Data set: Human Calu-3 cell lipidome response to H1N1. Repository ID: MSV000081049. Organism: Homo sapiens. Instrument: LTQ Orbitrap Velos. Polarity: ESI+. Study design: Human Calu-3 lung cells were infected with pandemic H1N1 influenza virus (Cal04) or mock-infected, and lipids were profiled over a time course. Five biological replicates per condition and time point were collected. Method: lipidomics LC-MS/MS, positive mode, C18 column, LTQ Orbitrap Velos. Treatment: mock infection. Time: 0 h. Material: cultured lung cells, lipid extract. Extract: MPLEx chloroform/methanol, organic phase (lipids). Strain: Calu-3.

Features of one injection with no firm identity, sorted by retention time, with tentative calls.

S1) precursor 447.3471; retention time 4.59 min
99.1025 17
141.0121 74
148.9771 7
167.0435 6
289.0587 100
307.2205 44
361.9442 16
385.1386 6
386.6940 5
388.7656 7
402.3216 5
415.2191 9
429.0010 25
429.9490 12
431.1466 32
Best ion formula, uncertain: C28H47O4+. Much of the strong signal is not assigned to this ion.

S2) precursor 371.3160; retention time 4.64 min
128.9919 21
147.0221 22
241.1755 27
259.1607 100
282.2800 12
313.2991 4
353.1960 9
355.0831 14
Best ion formula, uncertain: C22H43O4+. A better scan would help confirm this. Much of the strong signal is not assigned to this ion.

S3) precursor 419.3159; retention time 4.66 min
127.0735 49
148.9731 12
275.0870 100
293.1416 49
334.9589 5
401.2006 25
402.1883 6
Best ion formula, uncertain: C26H43O4+. A better scan would help confirm this. Much of the strong signal is not assigned to this ion.

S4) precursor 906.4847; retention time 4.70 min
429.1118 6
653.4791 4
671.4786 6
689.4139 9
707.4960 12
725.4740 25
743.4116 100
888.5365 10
Best ion formula, uncertain: C47H72NO16+.

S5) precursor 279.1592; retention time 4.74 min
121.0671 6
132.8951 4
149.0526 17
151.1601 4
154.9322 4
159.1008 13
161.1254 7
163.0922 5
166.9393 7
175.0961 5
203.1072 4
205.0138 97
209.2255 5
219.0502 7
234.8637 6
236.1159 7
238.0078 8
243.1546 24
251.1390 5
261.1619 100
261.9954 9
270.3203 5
Composition C16H23O4+; not identified further. A better scan would help confirm this. Much of the strong signal is not assigned to this ion.

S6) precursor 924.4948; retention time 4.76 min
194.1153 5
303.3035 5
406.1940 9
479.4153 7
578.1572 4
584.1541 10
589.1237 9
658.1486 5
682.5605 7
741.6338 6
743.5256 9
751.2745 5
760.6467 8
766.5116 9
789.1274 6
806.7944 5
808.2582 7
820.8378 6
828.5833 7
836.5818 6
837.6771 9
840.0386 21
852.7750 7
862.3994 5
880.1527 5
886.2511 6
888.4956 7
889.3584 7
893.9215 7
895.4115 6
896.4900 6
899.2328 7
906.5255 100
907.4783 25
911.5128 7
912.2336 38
Best ion formula, uncertain: C47H74NO17+. A better scan would help confirm this. Much of the strong signal is not assigned to this ion.

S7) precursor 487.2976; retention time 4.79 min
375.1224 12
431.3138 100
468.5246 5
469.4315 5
Composition C29H44O4P+; not identified further. A better scan would help confirm this.

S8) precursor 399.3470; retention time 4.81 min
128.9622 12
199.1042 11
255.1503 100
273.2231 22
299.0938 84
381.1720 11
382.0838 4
Composition C24H47O4+; not identified further. A better scan would help confirm this. Much of the strong signal is not assigned to this ion.

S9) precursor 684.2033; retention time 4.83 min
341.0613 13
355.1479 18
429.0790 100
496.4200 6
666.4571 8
Reads as siloxane background ion. A better scan would help confirm this. (p = 0.93)

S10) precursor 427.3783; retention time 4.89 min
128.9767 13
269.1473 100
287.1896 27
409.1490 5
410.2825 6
Composition C26H51O4+; not identified further. A better scan would help confirm this. Much of the strong signal is not assigned to this ion.

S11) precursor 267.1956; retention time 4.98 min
93.0701 4 C7H9+
95.0854 5 C7H11+
97.0646 4 C6H9O+
98.9841 23
105.0333 6 C7H5O+
107.0855 4 C8H11+
109.1011 6 C8H13+
111.0809 4 C7H11O+
119.0851 4 C9H11+
121.1011 12 C9H13+
123.0805 7 C8H11O+
123.1172 4 C9H15+
128.9532 4
133.1012 6 C10H13+
135.1169 5 C10H15+
137.0956 5 C9H13O+
147.1167 10 C11H15+
151.1115 6 C10H15O+
161.1321 6 C12H17+
165.1277 5 C11H17O+
169.0856 10 C9H13O3+ (C7H14 lost)
179.1428 5 C12H19O+ (C4H8O2 lost)
184.8883 7
203.1787 10 C15H23+ (CH2O2 + H2O lost)
213.1638 6 C16H21+ (3 H2O lost)
221.0969 7
221.1897 12 C15H25O+ (CH2O2 lost)
224.9784 68
227.9253 10
231.1745 6 C16H23O+ (2 H2O lost)
239.2013 6 C15H27O2+ (CO lost)
249.0543 4
249.0920 7
249.1842 68 C16H25O2+ (H2O lost)
250.0835 4
267.1945 100 precursor
Best ion formula, uncertain: C16H27O3+. (p = 0.66)

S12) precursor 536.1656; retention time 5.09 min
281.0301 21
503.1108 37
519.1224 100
Reads as siloxane background ion. A better scan would help confirm this. (p = 0.93)

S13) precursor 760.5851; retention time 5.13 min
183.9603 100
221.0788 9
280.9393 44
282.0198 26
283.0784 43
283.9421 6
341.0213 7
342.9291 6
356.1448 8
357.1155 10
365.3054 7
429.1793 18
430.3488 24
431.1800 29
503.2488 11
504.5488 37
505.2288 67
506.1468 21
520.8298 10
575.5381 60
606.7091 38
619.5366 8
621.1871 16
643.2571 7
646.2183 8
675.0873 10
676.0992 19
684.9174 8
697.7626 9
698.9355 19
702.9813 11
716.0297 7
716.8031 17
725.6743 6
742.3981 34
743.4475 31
Best ion formula, uncertain: C42H83NO8P+. Much of the strong signal is not assigned to this ion.

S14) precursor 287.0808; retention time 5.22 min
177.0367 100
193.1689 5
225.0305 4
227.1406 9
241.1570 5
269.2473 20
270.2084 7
Best ion formula, uncertain: C9H21O6P2+. A better scan would help confirm this. Much of the strong signal is not assigned to this ion.

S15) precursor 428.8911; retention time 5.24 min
98.9842 100
208.9527 57 C3H8Cl2O4P+
318.9216 11
341.0169 8
359.0278 12
[M+H]+ of C9H15Cl6O4P; probably Tris(1,3-dichloro-2-propyl) phosphate, O=P(OC(CCl)CCl)(OC(CCl)CCl)OC(CCl)CCl or a near isomer. Class: Organic phosphoric acids and derivatives. (p = 0.77).
Chance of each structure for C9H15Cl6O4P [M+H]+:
- Tris(1,3-dichloro-2-propyl) phosphate, O=P(OC(CCl)CCl)(OC(CCl)CCl)OC(CCl)CCl, p=0.40
- something else, p=0.60

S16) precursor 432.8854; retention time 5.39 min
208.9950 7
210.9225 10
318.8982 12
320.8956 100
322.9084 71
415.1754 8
Reads as inorganic or metal-containing ion. (p = 0.65)
